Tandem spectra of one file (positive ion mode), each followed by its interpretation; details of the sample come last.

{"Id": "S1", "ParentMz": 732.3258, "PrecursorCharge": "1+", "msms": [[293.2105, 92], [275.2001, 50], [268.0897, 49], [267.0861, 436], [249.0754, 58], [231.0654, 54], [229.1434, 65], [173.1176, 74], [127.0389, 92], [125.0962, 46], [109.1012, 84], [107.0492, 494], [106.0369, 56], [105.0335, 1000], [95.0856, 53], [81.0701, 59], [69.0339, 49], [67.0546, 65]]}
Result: Small ions: 173.1176 C9H17O3+, 109.1012 C8H13+, 95.0856 C7H11+, 81.0701 C6H9+, 67.0546 C5H7+. It comes off at 4.9 min.

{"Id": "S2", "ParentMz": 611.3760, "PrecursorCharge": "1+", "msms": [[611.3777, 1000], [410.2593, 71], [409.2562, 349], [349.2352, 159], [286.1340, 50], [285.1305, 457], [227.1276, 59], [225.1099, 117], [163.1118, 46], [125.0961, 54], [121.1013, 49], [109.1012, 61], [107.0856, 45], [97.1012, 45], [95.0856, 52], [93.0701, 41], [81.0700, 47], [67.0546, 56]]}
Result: Small ions: 121.1013 C9H13+, 109.1012 C8H13+, 107.0856 C8H11+, 97.1012 C7H13+, 95.0856 C7H11+, 93.0701 C7H9+, 81.0700 C6H9+, 67.0546 C5H7+. Ranked ion formulas (unconfirmed): C31H56NaO10+ (score 0.09, explains 95%). It comes off at 5.0 min.

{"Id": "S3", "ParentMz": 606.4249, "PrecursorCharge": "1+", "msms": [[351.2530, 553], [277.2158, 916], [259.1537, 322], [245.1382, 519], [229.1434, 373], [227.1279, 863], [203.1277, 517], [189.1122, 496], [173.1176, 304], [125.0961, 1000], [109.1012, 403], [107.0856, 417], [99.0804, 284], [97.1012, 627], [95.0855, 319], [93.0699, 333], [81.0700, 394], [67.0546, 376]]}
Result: Small ions: 173.1176 C9H17O3+, 109.1012 C8H13+, 107.0856 C8H11+, 97.1012 C7H13+, 95.0855 C7H11+, 93.0699 C7H9+, 81.0700 C6H9+, 67.0546 C5H7+. It comes off at 5.0 min.

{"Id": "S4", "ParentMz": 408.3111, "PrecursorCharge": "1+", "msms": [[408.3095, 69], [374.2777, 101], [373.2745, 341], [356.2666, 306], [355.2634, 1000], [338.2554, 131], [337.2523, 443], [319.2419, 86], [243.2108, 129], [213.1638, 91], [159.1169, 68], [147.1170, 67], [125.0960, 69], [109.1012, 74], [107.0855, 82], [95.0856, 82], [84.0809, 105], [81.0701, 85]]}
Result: Tentatively 7alpha-hydroxy-3-oxo-5beta-cholan-24-oate, CC(CCC(=O)O)C1CCC2C3C(O)CC4CC(=O)CCC4(C)C3CCC12C or a related isomer (C24H38O4, [M+NH4]+). Class: Steroids and steroid derivatives. It comes off at 5.0 min.
Chance of each structure for C24H38O4 [M+NH4]+: Apocholic acid, CC(CCC(=O)O)C1CCC2=C3CCC4CC(O)CCC4(C)C3CC(O)C21C, p=0.30; 7alpha-hydroxy-3-oxo-5beta-cholan-24-oate, CC(CCC(=O)O)C1CCC2C3C(O)CC4CC(=O)CCC4(C)C3CCC12C, p=0.12; none of these, p=0.58
Fragment ions: 81.0701: C6H9+; 95.0856: C7H11+; 107.0855: C8H11+; 109.1012: C8H13+; 125.0960: C8H13O+; 147.1170: C11H15+; 159.1169: C12H15+; 213.1638: C16H21+; 243.2108: C18H27+; 319.2419: C24H31+; 337.2523: C24H33O+; 355.2634: C24H35O2+; 373.2745: C24H37O3+; 408.3095: C24H42NO4+ (precursor)

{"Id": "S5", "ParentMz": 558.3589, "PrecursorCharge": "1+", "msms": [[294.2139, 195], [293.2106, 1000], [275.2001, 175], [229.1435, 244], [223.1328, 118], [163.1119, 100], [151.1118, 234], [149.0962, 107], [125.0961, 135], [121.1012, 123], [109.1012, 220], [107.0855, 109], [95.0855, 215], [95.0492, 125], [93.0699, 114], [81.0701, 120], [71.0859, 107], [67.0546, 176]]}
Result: Small ions: 163.1119 C11H15O+, 151.1118 C10H15O+, 149.0962 C10H13O+, 121.1012 C9H13+, 109.1012 C8H13+, 107.0855 C8H11+, 95.0855 C7H11+, 93.0699 C7H9+, 81.0701 C6H9+, 71.0859 C5H11+, 67.0546 C5H7+. Ranked ion formulas (unconfirmed): C36H48NO4+ (score 0.18, explains 95%). It comes off at 5.0 min.

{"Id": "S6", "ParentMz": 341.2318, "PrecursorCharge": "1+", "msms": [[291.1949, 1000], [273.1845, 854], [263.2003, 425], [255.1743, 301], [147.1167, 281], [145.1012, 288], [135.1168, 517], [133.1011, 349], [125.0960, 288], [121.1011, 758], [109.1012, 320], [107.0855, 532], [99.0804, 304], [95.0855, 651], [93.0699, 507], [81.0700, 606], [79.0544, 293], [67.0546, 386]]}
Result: C19H33O5+; most likely C19H32O5 as [M+H]+. No structure assigned. It comes off at 5.0 min.
Fragment ions: 67.0546: C5H7+; 79.0544: C6H7+; 81.0700: C6H9+; 93.0699: C7H9+; 95.0855: C7H11+; 99.0804: C6H11O+; 107.0855: C8H11+; 109.1012: C8H13+; 121.1011: C9H13+; 125.0960: C8H13O+; 133.1011: C10H13+; 135.1168: C10H15+; 145.1012: C11H13+; 147.1167: C11H15+; 255.1743: C18H23O+; 263.2003: C17H27O2+; 273.1845: C18H25O2+; 291.1949: C18H27O3+

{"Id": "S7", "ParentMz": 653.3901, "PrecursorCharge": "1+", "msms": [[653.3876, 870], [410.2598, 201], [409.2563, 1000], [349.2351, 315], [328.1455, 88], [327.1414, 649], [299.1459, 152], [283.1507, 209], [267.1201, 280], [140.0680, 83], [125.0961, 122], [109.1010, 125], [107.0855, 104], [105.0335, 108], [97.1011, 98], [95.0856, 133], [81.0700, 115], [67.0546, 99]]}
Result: Tentative composition C34H54N4NaO7+. This spectrum alone may not be enough to confirm it. It comes off at 5.0 min.
Fragment ions: 67.0546: C5H7+; 81.0700: C6H9+; 95.0856: C7H11+; 97.1011: C7H13+; 105.0335: C7H5O+; 107.0855: C8H11+; 109.1010: C8H13+; 125.0961: C8H13O+; 140.0680: C5H11NNaO2+; 299.1459: C13H24NaO6+; 653.3876: C34H54N4NaO7+ (precursor)

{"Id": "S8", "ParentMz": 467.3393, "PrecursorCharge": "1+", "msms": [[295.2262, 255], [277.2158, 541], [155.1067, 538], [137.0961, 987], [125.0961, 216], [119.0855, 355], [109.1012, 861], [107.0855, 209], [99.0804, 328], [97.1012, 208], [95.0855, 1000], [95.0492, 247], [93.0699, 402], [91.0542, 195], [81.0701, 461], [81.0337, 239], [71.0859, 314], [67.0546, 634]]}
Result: Tentative composition C27H47O6+. It comes off at 5.0 min.
Fragment ions: 67.0546: C5H7+; 71.0859: C5H11+; 81.0337: C5H5O+; 81.0701: C6H9+; 91.0542: C7H7+; 93.0699: C7H9+; 95.0492: C6H7O+; 95.0855: C7H11+; 97.1012: C7H13+; 99.0804: C6H11O+; 107.0855: C8H11+; 109.1012: C8H13+; 119.0855: C9H11+; 125.0961: C8H13O+; 137.0961: C9H13O+; 155.1067: C9H15O2+; 277.2158: C18H29O2+; 295.2262: C18H31O3+

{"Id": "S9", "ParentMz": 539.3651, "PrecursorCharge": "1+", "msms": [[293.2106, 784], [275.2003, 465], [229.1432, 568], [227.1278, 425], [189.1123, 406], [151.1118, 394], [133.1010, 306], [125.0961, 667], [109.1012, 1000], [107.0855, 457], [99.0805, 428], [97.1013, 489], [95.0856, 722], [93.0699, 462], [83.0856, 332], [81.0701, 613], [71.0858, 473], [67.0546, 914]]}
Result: Small ions: 151.1118 C10H15O+, 133.1010 C10H13+, 109.1012 C8H13+, 107.0855 C8H11+, 97.1013 C7H13+, 95.0856 C7H11+, 93.0699 C7H9+, 83.0856 C6H11+, 81.0701 C6H9+, 71.0858 C5H11+, 67.0546 C5H7+. It comes off at 5.0 min.

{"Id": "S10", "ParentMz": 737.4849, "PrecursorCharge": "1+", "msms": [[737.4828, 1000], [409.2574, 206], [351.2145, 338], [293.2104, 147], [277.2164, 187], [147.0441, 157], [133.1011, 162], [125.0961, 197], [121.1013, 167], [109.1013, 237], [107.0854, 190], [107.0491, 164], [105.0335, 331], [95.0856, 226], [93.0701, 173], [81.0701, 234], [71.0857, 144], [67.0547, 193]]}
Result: Small ions: 133.1011 C10H13+, 121.1013 C9H13+, 109.1013 C8H13+, 107.0854 C8H11+, 95.0856 C7H11+, 93.0701 C7H9+, 81.0701 C6H9+, 71.0857 C5H11+, 67.0547 C5H7+. It comes off at 5.0 min.

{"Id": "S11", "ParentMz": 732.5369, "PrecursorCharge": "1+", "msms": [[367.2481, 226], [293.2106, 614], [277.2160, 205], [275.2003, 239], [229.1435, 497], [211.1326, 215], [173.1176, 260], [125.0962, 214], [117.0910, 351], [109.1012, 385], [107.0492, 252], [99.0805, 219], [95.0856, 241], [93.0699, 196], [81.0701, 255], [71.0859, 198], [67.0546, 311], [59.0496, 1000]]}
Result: Small ions: 173.1176 C9H17O3+, 125.0962 C8H13O+, 109.1012 C8H13+, 107.0492 C7H7O+, 99.0805 C6H11O+, 95.0856 C7H11+, 93.0699 C7H9+, 81.0701 C6H9+, 71.0859 C5H11+, 67.0546 C5H7+, 59.0496 C3H7O+. Ranked ion formulas (unconfirmed): C43H74NO8+ (score 0.24, explains 100%). It comes off at 5.0 min.

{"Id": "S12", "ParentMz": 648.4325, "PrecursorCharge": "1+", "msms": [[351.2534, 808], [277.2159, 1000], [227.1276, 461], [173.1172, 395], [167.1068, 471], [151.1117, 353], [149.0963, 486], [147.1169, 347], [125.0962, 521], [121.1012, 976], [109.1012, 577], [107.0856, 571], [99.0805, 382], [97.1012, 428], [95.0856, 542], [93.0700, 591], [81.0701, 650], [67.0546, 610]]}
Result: Small ions: 149.0963 C10H13O+, 147.1169 C11H15+, 125.0962 C8H13O+, 121.1012 C9H13+, 109.1012 C8H13+, 107.0856 C8H11+, 99.0805 C6H11O+, 97.1012 C7H13+, 95.0856 C7H11+, 93.0700 C7H9+, 81.0701 C6H9+, 67.0546 C5H7+. Ranked ion formulas (unconfirmed): C33H62NO11+ (score 0.42, explains 100%). It comes off at 5.0 min.

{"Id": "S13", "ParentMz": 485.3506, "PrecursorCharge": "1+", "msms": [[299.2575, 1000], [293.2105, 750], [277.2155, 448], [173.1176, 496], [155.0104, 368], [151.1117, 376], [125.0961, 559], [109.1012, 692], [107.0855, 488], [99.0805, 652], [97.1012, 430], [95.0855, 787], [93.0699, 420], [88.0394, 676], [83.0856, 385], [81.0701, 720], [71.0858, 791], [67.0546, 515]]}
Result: Small ions: 173.1176 C9H17O3+, 109.1012 C8H13+, 107.0855 C8H11+, 97.1012 C7H13+, 95.0855 C7H11+, 93.0699 C7H9+, 88.0394 C3H6NO2+, 83.0856 C6H11+, 81.0701 C6H9+, 71.0858 C5H11+, 67.0546 C5H7+. It comes off at 5.0 min.

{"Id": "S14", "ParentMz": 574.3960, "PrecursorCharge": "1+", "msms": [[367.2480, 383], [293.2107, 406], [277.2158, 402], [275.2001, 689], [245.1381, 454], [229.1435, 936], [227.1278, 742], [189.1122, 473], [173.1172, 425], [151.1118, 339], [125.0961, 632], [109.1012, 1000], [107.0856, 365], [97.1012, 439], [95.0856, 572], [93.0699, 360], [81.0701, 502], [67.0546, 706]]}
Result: C30H56NO9+; most likely C30H52O9 as [M+NH4]+. No structure assigned. It comes off at 5.0 min.
Fragment ions: 67.0546: C5H7+; 81.0701: C6H9+; 93.0699: C7H9+; 95.0856: C7H11+; 97.1012: C7H13+; 107.0856: C8H11+; 109.1012: C8H13+; 125.0961: C8H13O+; 151.1118: C10H15O+; 173.1172: C9H17O3+; 189.1122: C9H17O4+; 227.1278: C12H19O4+; 229.1435: C12H21O4+; 245.1381: C12H21O5+; 275.2001: C18H27O2+; 277.2158: C18H29O2+; 293.2107: C18H29O3+; 367.2480: C21H35O5+

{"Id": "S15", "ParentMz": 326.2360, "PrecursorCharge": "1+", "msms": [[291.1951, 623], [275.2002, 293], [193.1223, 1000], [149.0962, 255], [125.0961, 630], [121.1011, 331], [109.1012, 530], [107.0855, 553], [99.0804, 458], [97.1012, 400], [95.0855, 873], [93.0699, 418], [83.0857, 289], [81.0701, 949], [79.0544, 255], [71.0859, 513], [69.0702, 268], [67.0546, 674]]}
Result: Small ions: 121.1011 C9H13+, 109.1012 C8H13+, 107.0855 C8H11+, 97.1012 C7H13+, 95.0855 C7H11+, 93.0699 C7H9+, 83.0857 C6H11+, 81.0701 C6H9+, 79.0544 C6H7+, 71.0859 C5H11+, 69.0702 C5H9+, 67.0546 C5H7+. It comes off at 5.1 min.

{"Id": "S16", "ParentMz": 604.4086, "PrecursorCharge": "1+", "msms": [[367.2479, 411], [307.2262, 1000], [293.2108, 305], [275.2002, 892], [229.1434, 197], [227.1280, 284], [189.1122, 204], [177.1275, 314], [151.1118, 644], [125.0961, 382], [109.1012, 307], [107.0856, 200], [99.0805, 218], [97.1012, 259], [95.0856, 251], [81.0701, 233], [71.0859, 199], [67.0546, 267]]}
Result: Small ions: 151.1118 C10H15O+, 109.1012 C8H13+, 107.0856 C8H11+, 97.1012 C7H13+, 95.0856 C7H11+, 81.0701 C6H9+, 71.0859 C5H11+, 67.0546 C5H7+. It comes off at 5.1 min.

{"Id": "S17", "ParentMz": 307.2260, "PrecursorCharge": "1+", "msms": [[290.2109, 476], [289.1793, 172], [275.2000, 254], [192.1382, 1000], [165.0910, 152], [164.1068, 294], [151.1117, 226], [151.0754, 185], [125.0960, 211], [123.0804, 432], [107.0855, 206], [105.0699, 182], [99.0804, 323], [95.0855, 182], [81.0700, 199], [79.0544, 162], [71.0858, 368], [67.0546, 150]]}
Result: Ion formula C19H31O3+; adduct and structure open. It comes off at 5.1 min.
Fragment ions: 67.0546: C5H7+; 71.0858: C5H11+; 79.0544: C6H7+; 81.0700: C6H9+; 95.0855: C7H11+; 99.0804: C6H11O+; 105.0699: C8H9+; 107.0855: C8H11+; 123.0804: C8H11O+; 125.0960: C8H13O+; 151.0754: C9H11O2+; 151.1117: C10H15O+; 165.0910: C10H13O2+; 275.2000: C18H27O2+

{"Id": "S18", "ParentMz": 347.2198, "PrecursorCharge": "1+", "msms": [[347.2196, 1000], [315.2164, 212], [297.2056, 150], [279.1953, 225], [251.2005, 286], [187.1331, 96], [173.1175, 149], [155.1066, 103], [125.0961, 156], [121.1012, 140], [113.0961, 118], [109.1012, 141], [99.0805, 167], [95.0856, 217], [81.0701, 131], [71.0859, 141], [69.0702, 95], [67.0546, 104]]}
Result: C19H32NaO4+; most likely C19H32O4 as [M+Na]+. No structure assigned. A better scan would help confirm this. It comes off at 5.1 min.
Fragment ions: 67.0546: C5H7+; 69.0702: C5H9+; 71.0859: C5H11+; 81.0701: C6H9+; 95.0856: C7H11+; 99.0805: C6H11O+; 109.1012: C8H13+; 113.0961: C7H13O+; 121.1012: C9H13+; 125.0961: C8H13O+; 155.1066: C9H15O2+; 173.1175: C9H17O3+; 187.1331: C10H19O3+; 251.2005: C16H27O2+; 279.1953: C17H27O3+; 297.2056: C17H29O4+; 347.2196: C19H32NaO4+ (precursor)

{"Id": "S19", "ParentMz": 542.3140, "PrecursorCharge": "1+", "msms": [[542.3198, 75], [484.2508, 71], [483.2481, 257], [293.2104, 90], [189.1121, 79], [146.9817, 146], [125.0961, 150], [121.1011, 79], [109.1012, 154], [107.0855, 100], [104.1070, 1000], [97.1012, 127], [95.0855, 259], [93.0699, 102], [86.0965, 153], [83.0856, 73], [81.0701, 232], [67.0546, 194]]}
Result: Tentative composition C28H48NO7S+. It comes off at 5.1 min.
Fragment ions: 67.0546: C5H7+; 81.0701: C6H9+; 83.0856: C6H11+; 86.0965: C5H12N+; 93.0699: C7H9+; 95.0855: C7H11+; 97.1012: C7H13+; 104.1070: C5H14NO+; 107.0855: C8H11+; 109.1012: C8H13+; 121.1011: C9H13+; 125.0961: C8H13O+; 189.1121: C9H17O4+; 293.2104: C18H29O3+; 542.3198: C28H48NO7S+ (precursor)

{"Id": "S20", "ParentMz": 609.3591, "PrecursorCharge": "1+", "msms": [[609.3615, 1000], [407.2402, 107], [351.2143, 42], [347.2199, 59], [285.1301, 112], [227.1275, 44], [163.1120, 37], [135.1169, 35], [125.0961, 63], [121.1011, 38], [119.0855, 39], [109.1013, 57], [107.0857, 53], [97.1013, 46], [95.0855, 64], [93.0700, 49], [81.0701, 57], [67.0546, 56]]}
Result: Small ions: 163.1120 C11H15O+, 135.1169 C10H15+, 121.1011 C9H13+, 119.0855 C9H11+, 109.1013 C8H13+, 107.0857 C8H11+, 97.1013 C7H13+, 95.0855 C7H11+, 93.0700 C7H9+, 81.0701 C6H9+, 67.0546 C5H7+. Ranked ion formulas (unconfirmed): C31H54NaO10+ (score 0.14, explains 100%). It comes off at 5.1 min.

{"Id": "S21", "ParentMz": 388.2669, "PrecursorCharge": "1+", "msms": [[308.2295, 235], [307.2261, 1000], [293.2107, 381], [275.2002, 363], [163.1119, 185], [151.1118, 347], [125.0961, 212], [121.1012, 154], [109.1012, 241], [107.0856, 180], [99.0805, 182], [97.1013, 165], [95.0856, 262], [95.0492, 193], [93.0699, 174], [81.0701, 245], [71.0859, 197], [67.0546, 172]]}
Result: Small ions: 163.1119 C11H15O+, 151.1118 C10H15O+, 121.1012 C9H13+, 109.1012 C8H13+, 107.0856 C8H11+, 97.1013 C7H13+, 95.0856 C7H11+, 95.0492 C6H7O+, 93.0699 C7H9+, 81.0701 C6H9+, 71.0859 C5H11+, 67.0546 C5H7+. Ranked ion formulas (unconfirmed): C20H38NO6+ (score 0.24, explains 95%). It comes off at 5.1 min.

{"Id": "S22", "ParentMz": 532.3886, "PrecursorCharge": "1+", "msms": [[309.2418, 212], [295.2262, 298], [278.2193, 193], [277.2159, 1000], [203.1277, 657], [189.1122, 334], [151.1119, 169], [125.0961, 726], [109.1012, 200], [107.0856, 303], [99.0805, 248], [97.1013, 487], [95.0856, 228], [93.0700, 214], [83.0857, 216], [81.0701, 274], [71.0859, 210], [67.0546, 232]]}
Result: Small ions: 151.1119 C10H15O+, 109.1012 C8H13+, 107.0856 C8H11+, 99.0805 C6H11O+, 97.1013 C7H13+, 95.0856 C7H11+, 93.0700 C7H9+, 83.0857 C6H11+, 81.0701 C6H9+, 71.0859 C5H11+, 67.0546 C5H7+. It comes off at 5.1 min.

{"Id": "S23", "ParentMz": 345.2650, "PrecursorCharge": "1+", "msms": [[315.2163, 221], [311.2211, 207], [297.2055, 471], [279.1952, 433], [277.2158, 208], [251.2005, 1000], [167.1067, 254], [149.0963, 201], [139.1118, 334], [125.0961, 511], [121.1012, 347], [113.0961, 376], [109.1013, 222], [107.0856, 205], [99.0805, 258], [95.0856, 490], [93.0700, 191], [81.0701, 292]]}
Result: C19H37O5+; most likely C19H36O5 as [M+H]+. No structure assigned. It comes off at 5.1 min.
Fragment ions: 81.0701: C6H9+; 93.0700: C7H9+; 95.0856: C7H11+; 99.0805: C6H11O+; 107.0856: C8H11+; 109.1013: C8H13+; 113.0961: C7H13O+; 121.1012: C9H13+; 125.0961: C8H13O+; 139.1118: C9H15O+; 149.0963: C10H13O+; 167.1067: C10H15O2+; 251.2005: C16H27O2+; 277.2158: C18H29O2+; 279.1952: C17H27O3+; 297.2055: C17H29O4+; 311.2211: C18H31O4+; 315.2163: C17H31O5+

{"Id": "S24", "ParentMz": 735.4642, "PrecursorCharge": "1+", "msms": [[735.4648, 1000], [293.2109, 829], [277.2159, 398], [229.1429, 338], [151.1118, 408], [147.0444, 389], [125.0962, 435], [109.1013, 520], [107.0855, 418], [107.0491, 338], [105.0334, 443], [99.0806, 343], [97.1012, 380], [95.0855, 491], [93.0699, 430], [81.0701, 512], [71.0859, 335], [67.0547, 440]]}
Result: Small ions: 151.1118 C10H15O+, 125.0962 C8H13O+, 109.1013 C8H13+, 107.0855 C8H11+, 99.0806 C6H11O+, 97.1012 C7H13+, 95.0855 C7H11+, 93.0699 C7H9+, 81.0701 C6H9+, 71.0859 C5H11+, 67.0547 C5H7+. Ranked ion formulas (unconfirmed): C41H67O11+ (score 0.18, explains 100%); C48H63O6+ (score 0.08, explains 100%). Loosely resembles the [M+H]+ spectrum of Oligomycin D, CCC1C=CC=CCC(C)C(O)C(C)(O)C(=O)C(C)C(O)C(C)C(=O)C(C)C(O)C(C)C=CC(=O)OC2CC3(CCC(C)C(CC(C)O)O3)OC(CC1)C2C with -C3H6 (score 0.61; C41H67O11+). It comes off at 5.1 min.

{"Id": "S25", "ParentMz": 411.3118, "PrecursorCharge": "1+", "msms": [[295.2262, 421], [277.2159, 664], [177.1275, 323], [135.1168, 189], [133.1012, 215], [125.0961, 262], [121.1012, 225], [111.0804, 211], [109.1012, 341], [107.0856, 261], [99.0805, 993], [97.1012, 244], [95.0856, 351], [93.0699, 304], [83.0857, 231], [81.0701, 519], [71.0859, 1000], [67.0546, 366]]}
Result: Ranked ion formulas (unconfirmed): C24H43O5+ (score 0.55, explains 100%). If right, neutral C24H42O5, [M+H]+. Assuming C24H43O5+: main product ions: 295.2262 C18H31O3+, 277.2159 C18H29O2+, 177.1275 C12H17O+, 135.1168 C10H15+, 133.1012 C10H13+, 125.0961 C8H13O+, 121.1012 C9H13+, 111.0804 C7H11O+, 109.1012 C8H13+, 107.0856 C8H11+, 99.0805 C6H11O+, 97.1012 C7H13+, 95.0856 C7H11+, 93.0699 C7H9+, 83.0857 C6H11+, 81.0701 C6H9+, 71.0859 C5H11+, 67.0546 C5H7+. It comes off at 5.1 min.

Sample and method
Source: Mus musculus
Mass spectrometer: Q Exactive
Method: C18 UHPLC, Q Exactive, positive mode
Material: feces
Strain: C57BL/6N
Dataset: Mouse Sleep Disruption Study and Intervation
Keywords: Sleep Disruption
